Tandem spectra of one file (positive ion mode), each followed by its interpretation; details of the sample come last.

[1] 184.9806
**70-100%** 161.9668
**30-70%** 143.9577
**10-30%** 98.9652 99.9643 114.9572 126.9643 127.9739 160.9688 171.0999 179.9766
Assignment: Reads as inorganic or metal-containing ion. This scan alone may not settle the call. Elutes at 9.9 min.

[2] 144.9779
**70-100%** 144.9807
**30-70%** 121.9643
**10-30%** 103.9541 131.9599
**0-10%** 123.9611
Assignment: Reads as inorganic or metal-containing ion. Elutes at 9.9 min.

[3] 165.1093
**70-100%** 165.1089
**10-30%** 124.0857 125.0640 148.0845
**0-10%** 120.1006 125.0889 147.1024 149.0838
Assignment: Best ion formula, uncertain: C6H14N4Na+. This scan alone may not settle the call. Elutes at 9.9 min.

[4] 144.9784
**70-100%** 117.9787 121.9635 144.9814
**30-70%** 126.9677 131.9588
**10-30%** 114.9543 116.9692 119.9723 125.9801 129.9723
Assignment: Reads as inorganic or metal-containing ion. This scan alone may not settle the call. Elutes at 10.0 min.

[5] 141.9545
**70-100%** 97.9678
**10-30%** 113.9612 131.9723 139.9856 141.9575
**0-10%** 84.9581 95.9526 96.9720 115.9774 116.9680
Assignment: Reads as inorganic or metal-containing ion. Elutes at 10.0 min.

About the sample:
Organism or sample type: Homo sapiens
Acquired on: maXis
Preparation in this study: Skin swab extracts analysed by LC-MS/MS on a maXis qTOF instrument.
Material: skin swab extract
Study: skin swabs
